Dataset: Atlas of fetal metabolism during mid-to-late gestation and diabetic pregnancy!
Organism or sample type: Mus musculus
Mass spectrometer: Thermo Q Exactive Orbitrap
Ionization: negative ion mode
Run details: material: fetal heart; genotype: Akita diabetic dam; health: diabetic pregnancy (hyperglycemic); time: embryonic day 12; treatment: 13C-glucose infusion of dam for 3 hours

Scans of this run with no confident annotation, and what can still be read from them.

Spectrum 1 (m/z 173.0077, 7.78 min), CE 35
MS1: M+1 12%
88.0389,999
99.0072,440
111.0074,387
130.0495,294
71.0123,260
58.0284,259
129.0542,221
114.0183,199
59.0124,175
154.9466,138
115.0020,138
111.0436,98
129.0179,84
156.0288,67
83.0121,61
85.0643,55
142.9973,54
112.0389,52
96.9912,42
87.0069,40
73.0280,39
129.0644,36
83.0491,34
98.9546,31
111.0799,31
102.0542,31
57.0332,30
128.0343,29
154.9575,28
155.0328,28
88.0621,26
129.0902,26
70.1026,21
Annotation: C6H5O6-; most likely C6H6O6 as [M-H]-. No structure assigned. Some main peaks are unassigned, so the spectrum may be mixed.

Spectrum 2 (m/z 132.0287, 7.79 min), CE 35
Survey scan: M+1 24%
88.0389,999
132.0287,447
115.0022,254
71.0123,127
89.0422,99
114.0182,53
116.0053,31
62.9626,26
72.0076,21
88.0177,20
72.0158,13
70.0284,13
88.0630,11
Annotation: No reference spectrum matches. Formula: undetermined. Precursor loses NH3 to 115.0022, CO2 to 88.0389.

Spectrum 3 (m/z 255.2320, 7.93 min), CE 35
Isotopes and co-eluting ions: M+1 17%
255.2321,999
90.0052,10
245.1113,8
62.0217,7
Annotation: Best ion formula, uncertain: C16H31O2-.

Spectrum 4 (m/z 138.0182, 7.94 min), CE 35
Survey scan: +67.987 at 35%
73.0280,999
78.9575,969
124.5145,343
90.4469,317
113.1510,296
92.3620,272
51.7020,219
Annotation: Reads as inorganic or metal-containing ion. A better scan would help confirm this. Estimated probability 0.78.

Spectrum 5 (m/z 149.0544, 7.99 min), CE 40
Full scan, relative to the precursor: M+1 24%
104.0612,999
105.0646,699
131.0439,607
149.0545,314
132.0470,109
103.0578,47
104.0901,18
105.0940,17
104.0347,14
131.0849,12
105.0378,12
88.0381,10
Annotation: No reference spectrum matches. Formula: undetermined. Precursor loses H2O to 131.0439, CO2 to 105.0646.

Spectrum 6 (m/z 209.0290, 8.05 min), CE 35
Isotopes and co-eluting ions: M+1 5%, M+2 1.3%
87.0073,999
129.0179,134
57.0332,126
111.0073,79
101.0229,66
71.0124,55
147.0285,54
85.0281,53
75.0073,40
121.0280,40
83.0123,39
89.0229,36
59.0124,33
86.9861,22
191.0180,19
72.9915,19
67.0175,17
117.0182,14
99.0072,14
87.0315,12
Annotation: Composition C6H9O8-; not identified further.

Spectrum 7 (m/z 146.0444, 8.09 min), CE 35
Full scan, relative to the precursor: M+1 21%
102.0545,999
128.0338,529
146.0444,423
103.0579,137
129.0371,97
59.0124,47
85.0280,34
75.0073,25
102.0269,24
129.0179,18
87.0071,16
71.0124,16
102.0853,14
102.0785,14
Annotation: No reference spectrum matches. Formula: undetermined. Precursor loses H2O to 128.0338, CO2 to 102.0545.

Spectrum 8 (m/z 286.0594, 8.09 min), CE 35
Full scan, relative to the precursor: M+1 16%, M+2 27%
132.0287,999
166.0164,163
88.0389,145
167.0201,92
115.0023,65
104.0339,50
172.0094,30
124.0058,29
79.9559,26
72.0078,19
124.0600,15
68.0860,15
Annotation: Best ion formula, uncertain: C8H16NO8S-. A better scan would help confirm this.

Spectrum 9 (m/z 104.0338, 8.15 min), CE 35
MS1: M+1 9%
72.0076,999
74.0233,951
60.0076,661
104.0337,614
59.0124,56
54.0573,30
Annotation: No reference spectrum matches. Formula: undetermined. Precursor loses CH2O to 74.0233, CH4O to 72.0076.

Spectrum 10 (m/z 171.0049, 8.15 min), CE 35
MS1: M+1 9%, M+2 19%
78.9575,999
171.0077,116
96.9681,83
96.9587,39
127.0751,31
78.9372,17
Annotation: C3H8O6P-; most likely C3H9O6P as [M-H]-. No structure assigned. Some main peaks are unassigned, so the spectrum may be mixed.

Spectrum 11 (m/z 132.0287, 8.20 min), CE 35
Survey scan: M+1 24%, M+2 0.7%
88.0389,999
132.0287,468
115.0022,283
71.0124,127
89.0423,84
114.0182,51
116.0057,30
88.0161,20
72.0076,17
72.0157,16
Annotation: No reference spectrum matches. Formula: undetermined. Precursor loses NH3 to 115.0022, CO2 to 88.0389.

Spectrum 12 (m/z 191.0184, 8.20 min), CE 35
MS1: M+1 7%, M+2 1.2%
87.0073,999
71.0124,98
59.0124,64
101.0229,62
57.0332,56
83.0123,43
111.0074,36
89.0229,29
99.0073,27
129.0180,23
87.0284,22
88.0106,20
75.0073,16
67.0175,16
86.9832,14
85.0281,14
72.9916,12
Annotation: C6H7O7-; most likely C6H8O7 as [M-H]-. No structure assigned. Some main peaks are unassigned, so the spectrum may be mixed.

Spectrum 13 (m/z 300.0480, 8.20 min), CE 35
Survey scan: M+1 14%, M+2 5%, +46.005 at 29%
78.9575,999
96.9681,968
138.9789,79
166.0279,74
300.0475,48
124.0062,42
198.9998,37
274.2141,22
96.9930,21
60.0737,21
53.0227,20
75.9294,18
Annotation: Composition C8H15NO9P-; not identified further. A better scan would help confirm this. Some main peaks are unassigned, so the spectrum may be mixed.

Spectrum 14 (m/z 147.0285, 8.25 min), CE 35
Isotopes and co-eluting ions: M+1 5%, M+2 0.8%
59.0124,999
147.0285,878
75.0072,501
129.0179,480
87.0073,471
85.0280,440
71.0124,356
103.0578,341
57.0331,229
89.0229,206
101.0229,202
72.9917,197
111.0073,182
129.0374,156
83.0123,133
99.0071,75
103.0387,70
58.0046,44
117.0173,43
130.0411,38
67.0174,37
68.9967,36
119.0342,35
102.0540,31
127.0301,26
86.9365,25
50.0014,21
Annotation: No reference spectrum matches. Formula: undetermined. Precursor loses H2O to 129.0179, 2 H2O to 111.0073, CH2O2 to 101.0229, C2H4O2 to 87.0073.

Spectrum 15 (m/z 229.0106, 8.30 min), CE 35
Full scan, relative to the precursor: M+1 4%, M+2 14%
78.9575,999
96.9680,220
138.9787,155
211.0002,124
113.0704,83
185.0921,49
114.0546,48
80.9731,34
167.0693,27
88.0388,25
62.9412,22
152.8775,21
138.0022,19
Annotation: Composition C5H10O8P-; not identified further. A better scan would help confirm this. Some main peaks are unassigned, so the spectrum may be mixed.

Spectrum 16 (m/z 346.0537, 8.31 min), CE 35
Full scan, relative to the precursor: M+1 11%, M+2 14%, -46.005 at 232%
132.0288,999
78.9575,869
174.0393,702 = C4H6N4O4-•
154.0106,504
88.0391,403
87.0072,305
171.0051,288
96.9681,287
134.0458,233 = C4H8NO4-
114.0186,159
115.0025,137
174.0152,137
130.0495,135
134.0363,99
129.0182,98
71.0124,87
266.9981,71
324.2819,70
57.0331,66
Annotation: Composition C10H13N5O7P-; not identified further. A better scan would help confirm this. Estimated probability 0.97.
